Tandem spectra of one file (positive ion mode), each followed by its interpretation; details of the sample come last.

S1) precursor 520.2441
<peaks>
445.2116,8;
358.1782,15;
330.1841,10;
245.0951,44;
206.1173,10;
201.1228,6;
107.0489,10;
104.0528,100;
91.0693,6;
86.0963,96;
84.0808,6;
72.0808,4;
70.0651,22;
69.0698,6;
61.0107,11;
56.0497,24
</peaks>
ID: Tentative composition C27H35N3NaO6+. This ion alone may not settle the call. tR 4.1 min.
Peaks:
  445.2116 = C27H29N2O4+ loss of H6NNaO2
  358.1782 = C22H25NNaO2+ loss of C5H10N2O4
  330.1841 = C23H24NO+ loss of C4H11N2NaO5
  245.0951 = C18H13O+
  206.1173 = C12H16NO2+
  201.1228 = C9H17N2O3+
  107.0489 = C7H7O+
  86.0963 = C5H12N+
  84.0808 = C5H10N+
  72.0808 = C4H10N+
  70.0651 = C4H8N+
  69.0698 = C5H9+
  56.0497 = C3H6N+

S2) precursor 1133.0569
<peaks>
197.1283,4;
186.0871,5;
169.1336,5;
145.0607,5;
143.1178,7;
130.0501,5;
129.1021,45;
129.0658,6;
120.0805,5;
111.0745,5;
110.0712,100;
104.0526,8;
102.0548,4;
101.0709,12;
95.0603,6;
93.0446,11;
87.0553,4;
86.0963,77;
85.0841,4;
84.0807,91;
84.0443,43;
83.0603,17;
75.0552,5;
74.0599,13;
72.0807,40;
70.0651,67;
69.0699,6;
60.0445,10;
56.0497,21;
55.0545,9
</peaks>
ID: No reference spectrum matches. No confident formula. Small ions: 169.1336 C9H17N2O+, 145.0607 C5H9N2O3+, 143.1178 C7H15N2O+, 130.0501 C5H8NO3+, 129.1021 C6H13N2O+, 129.0658 C5H9N2O2+, 110.0712 C5H8N3+, 101.0709 C4H9N2O+, 95.0603 C5H7N2+, 93.0446 C5H5N2+, 86.0963 C5H12N+, 84.0807 C5H10N+, 84.0443 C4H6NO+, 83.0603 C4H7N2+, 75.0552 C2H7N2O+, 74.0599 C3H8NO+, 72.0807 C4H10N+, 70.0651 C4H8N+, 69.0699 C5H9+, 60.0445 C2H6NO+, 56.0497 C3H6N+, 55.0545 C4H7+. Commonly read as 110.0712 (histidine immonium), 86.0963 (leucine or isoleucine immonium), 84.0807 (lysine or pipecolate immonium), though other structures fit. tR 4.1 min.

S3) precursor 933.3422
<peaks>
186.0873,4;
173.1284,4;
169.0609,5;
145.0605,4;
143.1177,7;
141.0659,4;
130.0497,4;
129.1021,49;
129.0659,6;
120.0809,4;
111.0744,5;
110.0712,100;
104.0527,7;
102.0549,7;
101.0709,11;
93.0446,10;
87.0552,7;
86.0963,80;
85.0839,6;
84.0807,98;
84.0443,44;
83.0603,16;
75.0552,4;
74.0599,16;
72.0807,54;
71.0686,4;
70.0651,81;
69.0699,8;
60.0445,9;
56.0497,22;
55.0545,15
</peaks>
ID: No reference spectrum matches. No confident formula. Small ions: 143.1177 C7H15N2O+, 129.1021 C6H13N2O+, 129.0659 C5H9N2O2+, 110.0712 C5H8N3+, 102.0549 C4H8NO2+, 101.0709 C4H9N2O+, 93.0446 C5H5N2+, 87.0552 C3H7N2O+, 86.0963 C5H12N+, 84.0807 C5H10N+, 84.0443 C4H6NO+, 83.0603 C4H7N2+, 74.0599 C3H8NO+, 72.0807 C4H10N+, 70.0651 C4H8N+, 69.0699 C5H9+, 60.0445 C2H6NO+, 56.0497 C3H6N+, 55.0545 C4H7+. Commonly read as 110.0712 (histidine immonium), 86.0963 (leucine or isoleucine immonium), 84.0807 (lysine or pipecolate immonium), though other structures fit. tR 4.1 min.

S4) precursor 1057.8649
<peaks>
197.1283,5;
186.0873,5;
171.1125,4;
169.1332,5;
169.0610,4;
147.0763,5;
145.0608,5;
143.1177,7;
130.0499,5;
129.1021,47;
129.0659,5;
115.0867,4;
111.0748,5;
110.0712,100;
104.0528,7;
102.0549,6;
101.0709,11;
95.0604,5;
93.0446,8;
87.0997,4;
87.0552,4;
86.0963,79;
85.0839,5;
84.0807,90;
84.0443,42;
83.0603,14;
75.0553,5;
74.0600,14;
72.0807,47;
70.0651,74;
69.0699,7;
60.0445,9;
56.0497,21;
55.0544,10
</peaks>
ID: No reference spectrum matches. No confident formula. Small ions: 169.1332 C9H17N2O+, 143.1177 C7H15N2O+, 130.0499 C5H8NO3+, 129.1021 C6H13N2O+, 110.0712 C5H8N3+, 102.0549 C4H8NO2+, 101.0709 C4H9N2O+, 95.0604 C5H7N2+, 93.0446 C5H5N2+, 86.0963 C5H12N+, 84.0807 C5H10N+, 84.0443 C4H6NO+, 83.0603 C4H7N2+, 74.0600 C3H8NO+, 72.0807 C4H10N+, 70.0651 C4H8N+, 69.0699 C5H9+, 60.0445 C2H6NO+, 56.0497 C3H6N+, 55.0544 C4H7+. Commonly read as 110.0712 (histidine immonium), 86.0963 (leucine or isoleucine immonium), 84.0807 (lysine or pipecolate immonium), though other structures fit. tR 4.1 min.

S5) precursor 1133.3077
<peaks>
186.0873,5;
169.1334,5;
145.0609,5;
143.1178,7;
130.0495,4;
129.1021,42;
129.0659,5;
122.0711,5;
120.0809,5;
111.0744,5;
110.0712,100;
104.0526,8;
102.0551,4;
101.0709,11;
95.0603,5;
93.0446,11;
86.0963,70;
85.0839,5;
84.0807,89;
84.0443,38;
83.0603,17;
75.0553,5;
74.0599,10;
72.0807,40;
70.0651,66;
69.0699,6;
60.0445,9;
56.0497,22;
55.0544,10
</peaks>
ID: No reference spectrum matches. No confident formula. Small ions: 169.1334 C9H17N2O+, 143.1178 C7H15N2O+, 129.1021 C6H13N2O+, 120.0809 C8H10N+, 110.0712 C5H8N3+, 101.0709 C4H9N2O+, 95.0603 C5H7N2+, 93.0446 C5H5N2+, 86.0963 C5H12N+, 84.0807 C5H10N+, 84.0443 C4H6NO+, 83.0603 C4H7N2+, 75.0553 C2H7N2O+, 74.0599 C3H8NO+, 72.0807 C4H10N+, 70.0651 C4H8N+, 69.0699 C5H9+, 60.0445 C2H6NO+, 56.0497 C3H6N+, 55.0544 C4H7+. Commonly read as 110.0712 (histidine immonium), 86.0963 (leucine or isoleucine immonium), 84.0807 (lysine or pipecolate immonium), though other structures fit. tR 4.1 min.

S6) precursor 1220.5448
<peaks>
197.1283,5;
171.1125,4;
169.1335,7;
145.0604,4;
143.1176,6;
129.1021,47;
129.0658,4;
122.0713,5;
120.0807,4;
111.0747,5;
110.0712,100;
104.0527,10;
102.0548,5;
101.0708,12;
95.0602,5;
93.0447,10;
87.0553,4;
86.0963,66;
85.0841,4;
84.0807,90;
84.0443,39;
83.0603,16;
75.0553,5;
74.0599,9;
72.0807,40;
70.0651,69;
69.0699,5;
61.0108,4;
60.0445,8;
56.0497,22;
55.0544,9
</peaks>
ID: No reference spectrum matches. No confident formula. Small ions: 169.1335 C9H17N2O+, 143.1176 C7H15N2O+, 129.1021 C6H13N2O+, 110.0712 C5H8N3+, 101.0708 C4H9N2O+, 95.0602 C5H7N2+, 93.0447 C5H5N2+, 86.0963 C5H12N+, 84.0807 C5H10N+, 84.0443 C4H6NO+, 83.0603 C4H7N2+, 74.0599 C3H8NO+, 72.0807 C4H10N+, 70.0651 C4H8N+, 69.0699 C5H9+, 60.0445 C2H6NO+, 56.0497 C3H6N+, 55.0544 C4H7+. Commonly read as 110.0712 (histidine immonium), 86.0963 (leucine or isoleucine immonium), 84.0807 (lysine or pipecolate immonium), though other structures fit. tR 4.1 min.

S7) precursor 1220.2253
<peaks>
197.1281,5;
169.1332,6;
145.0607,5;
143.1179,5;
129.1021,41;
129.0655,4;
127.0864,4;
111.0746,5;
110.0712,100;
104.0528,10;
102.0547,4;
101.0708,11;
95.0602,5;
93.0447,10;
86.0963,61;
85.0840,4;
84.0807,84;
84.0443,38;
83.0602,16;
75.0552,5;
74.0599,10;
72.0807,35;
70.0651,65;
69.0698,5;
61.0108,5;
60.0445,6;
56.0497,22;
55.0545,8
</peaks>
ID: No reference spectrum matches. No confident formula. Small ions: 169.1332 C9H17N2O+, 143.1179 C7H15N2O+, 129.1021 C6H13N2O+, 110.0712 C5H8N3+, 101.0708 C4H9N2O+, 95.0602 C5H7N2+, 93.0447 C5H5N2+, 86.0963 C5H12N+, 84.0807 C5H10N+, 84.0443 C4H6NO+, 83.0602 C4H7N2+, 75.0552 C2H7N2O+, 74.0599 C3H8NO+, 72.0807 C4H10N+, 70.0651 C4H8N+, 69.0698 C5H9+, 60.0445 C2H6NO+, 56.0497 C3H6N+, 55.0545 C4H7+. Commonly read as 110.0712 (histidine immonium), 86.0963 (leucine or isoleucine immonium), 84.0807 (lysine or pipecolate immonium), though other structures fit. tR 4.2 min.

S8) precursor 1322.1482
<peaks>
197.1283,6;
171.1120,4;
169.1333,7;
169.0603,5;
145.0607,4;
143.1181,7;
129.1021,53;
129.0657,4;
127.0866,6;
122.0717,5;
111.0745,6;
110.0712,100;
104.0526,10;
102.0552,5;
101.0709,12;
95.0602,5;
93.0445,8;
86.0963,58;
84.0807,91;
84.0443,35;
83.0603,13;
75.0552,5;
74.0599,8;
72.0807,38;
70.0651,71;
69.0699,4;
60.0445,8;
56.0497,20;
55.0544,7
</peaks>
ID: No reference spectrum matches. No confident formula. Small ions: 169.1333 C9H17N2O+, 143.1181 C7H15N2O+, 129.1021 C6H13N2O+, 127.0866 C6H11N2O+, 110.0712 C5H8N3+, 101.0709 C4H9N2O+, 93.0445 C5H5N2+, 86.0963 C5H12N+, 84.0807 C5H10N+, 84.0443 C4H6NO+, 83.0603 C4H7N2+, 75.0552 C2H7N2O+, 74.0599 C3H8NO+, 72.0807 C4H10N+, 70.0651 C4H8N+, 60.0445 C2H6NO+, 56.0497 C3H6N+, 55.0544 C4H7+. Commonly read as 110.0712 (histidine immonium), 86.0963 (leucine or isoleucine immonium), 84.0807 (lysine or pipecolate immonium), though other structures fit. tR 4.2 min.

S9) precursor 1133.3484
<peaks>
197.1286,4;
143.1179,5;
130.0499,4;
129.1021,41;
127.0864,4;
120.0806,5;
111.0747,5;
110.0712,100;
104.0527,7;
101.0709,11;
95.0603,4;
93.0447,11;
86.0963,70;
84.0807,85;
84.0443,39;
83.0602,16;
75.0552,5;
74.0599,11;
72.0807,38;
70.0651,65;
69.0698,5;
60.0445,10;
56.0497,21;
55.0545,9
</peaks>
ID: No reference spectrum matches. No confident formula. Small ions: 143.1179 C7H15N2O+, 129.1021 C6H13N2O+, 110.0712 C5H8N3+, 101.0709 C4H9N2O+, 93.0447 C5H5N2+, 86.0963 C5H12N+, 84.0807 C5H10N+, 84.0443 C4H6NO+, 83.0602 C4H7N2+, 74.0599 C3H8NO+, 72.0807 C4H10N+, 70.0651 C4H8N+, 60.0445 C2H6NO+, 56.0497 C3H6N+, 55.0545 C4H7+. Commonly read as 110.0712 (histidine immonium), 86.0963 (leucine or isoleucine immonium), 84.0807 (lysine or pipecolate immonium), though other structures fit. tR 4.2 min.

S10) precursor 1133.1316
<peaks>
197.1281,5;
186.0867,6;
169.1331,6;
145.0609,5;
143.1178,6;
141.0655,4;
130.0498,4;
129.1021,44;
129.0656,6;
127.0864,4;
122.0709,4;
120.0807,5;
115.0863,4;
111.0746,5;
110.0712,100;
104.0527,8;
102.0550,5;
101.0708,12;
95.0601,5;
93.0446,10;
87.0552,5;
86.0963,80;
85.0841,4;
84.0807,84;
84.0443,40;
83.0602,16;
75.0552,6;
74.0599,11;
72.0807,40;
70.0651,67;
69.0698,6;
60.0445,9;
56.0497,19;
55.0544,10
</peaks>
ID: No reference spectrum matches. No confident formula. Small ions: 145.0609 C5H9N2O3+, 143.1178 C7H15N2O+, 129.1021 C6H13N2O+, 129.0656 C5H9N2O2+, 110.0712 C5H8N3+, 102.0550 C4H8NO2+, 101.0708 C4H9N2O+, 93.0446 C5H5N2+, 86.0963 C5H12N+, 84.0807 C5H10N+, 84.0443 C4H6NO+, 83.0602 C4H7N2+, 75.0552 C2H7N2O+, 74.0599 C3H8NO+, 72.0807 C4H10N+, 70.0651 C4H8N+, 69.0698 C5H9+, 60.0445 C2H6NO+, 56.0497 C3H6N+, 55.0544 C4H7+. Commonly read as 110.0712 (histidine immonium), 86.0963 (leucine or isoleucine immonium), 84.0807 (lysine or pipecolate immonium), though other structures fit. tR 4.2 min.

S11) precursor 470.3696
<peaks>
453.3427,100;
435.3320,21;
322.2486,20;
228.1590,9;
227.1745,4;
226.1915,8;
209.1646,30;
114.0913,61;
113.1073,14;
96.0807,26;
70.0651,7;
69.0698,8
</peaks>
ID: [M+NH4]+ of C24H44N4O4; best candidate, uncertain: O=C1CCCCCNC(=O)CCCCCNC(=O)CCCCCNC(=O)CCCCCN1. tR 4.2 min.
Structure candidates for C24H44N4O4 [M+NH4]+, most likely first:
  0.62 O=C1CCCCCNC(=O)CCCCCNC(=O)CCCCCNC(=O)CCCCCN1
  0.38 other
Peaks:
  453.3427 = C24H45N4O4+ loss of NH3
  435.3320 = C24H43N4O3+ loss of H2O + NH3
  322.2486 = C18H32N3O2+ loss of C6H16N2O2
  228.1590 = C12H22NO3+
  227.1745 = C12H23N2O2+
  226.1915 = C12H24N3O+
  209.1646 = C12H21N2O+
  114.0913 = C6H12NO+
  113.1073 = C6H13N2+
  96.0807 = C6H10N+
  70.0651 = C4H8N+
  69.0698 = C5H9+

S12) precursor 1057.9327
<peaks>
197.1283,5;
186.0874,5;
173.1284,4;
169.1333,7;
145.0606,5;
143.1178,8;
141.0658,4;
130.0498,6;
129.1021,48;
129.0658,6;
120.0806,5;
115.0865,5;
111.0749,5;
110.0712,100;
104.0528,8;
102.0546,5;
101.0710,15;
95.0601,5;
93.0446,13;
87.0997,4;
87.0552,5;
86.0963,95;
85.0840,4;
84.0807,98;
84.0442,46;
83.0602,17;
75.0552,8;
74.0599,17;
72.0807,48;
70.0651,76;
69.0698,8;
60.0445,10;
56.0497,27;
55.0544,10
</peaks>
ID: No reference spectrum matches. No confident formula. Small ions: 169.1333 C9H17N2O+, 145.0606 C5H9N2O3+, 143.1178 C7H15N2O+, 130.0498 C5H8NO3+, 129.1021 C6H13N2O+, 129.0658 C5H9N2O2+, 110.0712 C5H8N3+, 101.0710 C4H9N2O+, 93.0446 C5H5N2+, 86.0963 C5H12N+, 84.0807 C5H10N+, 84.0442 C4H6NO+, 83.0602 C4H7N2+, 75.0552 C2H7N2O+, 74.0599 C3H8NO+, 72.0807 C4H10N+, 70.0651 C4H8N+, 69.0698 C5H9+, 60.0445 C2H6NO+, 56.0497 C3H6N+, 55.0544 C4H7+. Commonly read as 110.0712 (histidine immonium), 86.0963 (leucine or isoleucine immonium), 84.0807 (lysine or pipecolate immonium), though other structures fit. tR 4.2 min.

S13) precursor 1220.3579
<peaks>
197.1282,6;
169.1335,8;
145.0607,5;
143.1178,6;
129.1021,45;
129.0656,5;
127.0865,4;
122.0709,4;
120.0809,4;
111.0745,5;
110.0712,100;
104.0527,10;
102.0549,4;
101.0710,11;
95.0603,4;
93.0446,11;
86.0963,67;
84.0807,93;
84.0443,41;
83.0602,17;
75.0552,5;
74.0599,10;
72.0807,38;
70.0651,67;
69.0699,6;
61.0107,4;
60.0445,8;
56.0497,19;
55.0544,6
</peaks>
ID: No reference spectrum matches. No confident formula. Small ions: 169.1335 C9H17N2O+, 145.0607 C5H9N2O3+, 143.1178 C7H15N2O+, 129.1021 C6H13N2O+, 110.0712 C5H8N3+, 101.0710 C4H9N2O+, 93.0446 C5H5N2+, 86.0963 C5H12N+, 84.0807 C5H10N+, 84.0443 C4H6NO+, 83.0602 C4H7N2+, 74.0599 C3H8NO+, 72.0807 C4H10N+, 70.0651 C4H8N+, 69.0699 C5H9+, 60.0445 C2H6NO+, 56.0497 C3H6N+, 55.0544 C4H7+. Commonly read as 110.0712 (histidine immonium), 86.0963 (leucine or isoleucine immonium), 84.0807 (lysine or pipecolate immonium), though other structures fit. tR 4.2 min.

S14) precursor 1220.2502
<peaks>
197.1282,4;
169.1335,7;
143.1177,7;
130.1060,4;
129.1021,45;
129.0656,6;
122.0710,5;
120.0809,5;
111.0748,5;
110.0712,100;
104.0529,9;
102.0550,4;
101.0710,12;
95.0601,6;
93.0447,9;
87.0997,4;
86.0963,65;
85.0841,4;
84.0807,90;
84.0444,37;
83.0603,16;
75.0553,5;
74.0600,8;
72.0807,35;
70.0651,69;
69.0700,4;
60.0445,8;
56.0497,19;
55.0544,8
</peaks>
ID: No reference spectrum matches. No confident formula. Small ions: 169.1335 C9H17N2O+, 143.1177 C7H15N2O+, 129.1021 C6H13N2O+, 129.0656 C5H9N2O2+, 110.0712 C5H8N3+, 101.0710 C4H9N2O+, 95.0601 C5H7N2+, 93.0447 C5H5N2+, 86.0963 C5H12N+, 84.0807 C5H10N+, 84.0444 C4H6NO+, 83.0603 C4H7N2+, 74.0600 C3H8NO+, 72.0807 C4H10N+, 70.0651 C4H8N+, 60.0445 C2H6NO+, 56.0497 C3H6N+, 55.0544 C4H7+. Commonly read as 110.0712 (histidine immonium), 86.0963 (leucine or isoleucine immonium), 84.0807 (lysine or pipecolate immonium), though other structures fit. tR 4.2 min.

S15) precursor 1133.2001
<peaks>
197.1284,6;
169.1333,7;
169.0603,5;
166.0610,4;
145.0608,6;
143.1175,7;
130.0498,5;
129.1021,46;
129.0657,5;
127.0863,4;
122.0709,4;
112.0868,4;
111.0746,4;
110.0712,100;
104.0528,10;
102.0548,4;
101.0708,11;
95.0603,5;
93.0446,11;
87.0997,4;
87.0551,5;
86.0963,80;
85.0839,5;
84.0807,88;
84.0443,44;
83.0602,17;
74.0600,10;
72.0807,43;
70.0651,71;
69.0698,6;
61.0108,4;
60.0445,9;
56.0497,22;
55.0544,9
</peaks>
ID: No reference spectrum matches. No confident formula. Small ions: 169.1333 C9H17N2O+, 145.0608 C5H9N2O3+, 143.1175 C7H15N2O+, 129.1021 C6H13N2O+, 110.0712 C5H8N3+, 101.0708 C4H9N2O+, 93.0446 C5H5N2+, 86.0963 C5H12N+, 84.0807 C5H10N+, 84.0443 C4H6NO+, 83.0602 C4H7N2+, 74.0600 C3H8NO+, 72.0807 C4H10N+, 70.0651 C4H8N+, 69.0698 C5H9+, 60.0445 C2H6NO+, 56.0497 C3H6N+, 55.0544 C4H7+. Commonly read as 110.0712 (histidine immonium), 86.0963 (leucine or isoleucine immonium), 84.0807 (lysine or pipecolate immonium), though other structures fit. tR 4.2 min.

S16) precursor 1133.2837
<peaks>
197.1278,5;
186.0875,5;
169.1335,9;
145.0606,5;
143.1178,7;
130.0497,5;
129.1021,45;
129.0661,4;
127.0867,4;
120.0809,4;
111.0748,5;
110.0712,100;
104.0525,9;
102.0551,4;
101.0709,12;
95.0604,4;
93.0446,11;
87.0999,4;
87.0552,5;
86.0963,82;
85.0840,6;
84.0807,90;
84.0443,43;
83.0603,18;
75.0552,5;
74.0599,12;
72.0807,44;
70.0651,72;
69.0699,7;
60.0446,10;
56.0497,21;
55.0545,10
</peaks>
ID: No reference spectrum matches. No confident formula. Small ions: 169.1335 C9H17N2O+, 143.1178 C7H15N2O+, 130.0497 C5H8NO3+, 129.1021 C6H13N2O+, 110.0712 C5H8N3+, 101.0709 C4H9N2O+, 93.0446 C5H5N2+, 86.0963 C5H12N+, 84.0807 C5H10N+, 84.0443 C4H6NO+, 83.0603 C4H7N2+, 75.0552 C2H7N2O+, 74.0599 C3H8NO+, 72.0807 C4H10N+, 70.0651 C4H8N+, 69.0699 C5H9+, 60.0446 C2H6NO+, 56.0497 C3H6N+, 55.0545 C4H7+. Commonly read as 110.0712 (histidine immonium), 86.0963 (leucine or isoleucine immonium), 84.0807 (lysine or pipecolate immonium), though other structures fit. tR 4.2 min.

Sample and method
Source: Mus musculus
MS platform: Q Exactive
Material: cecum
Extract: 70% methanol
Genotype: Baat knockout
Dataset: BAAT knockout mouse metabolome
MassIVE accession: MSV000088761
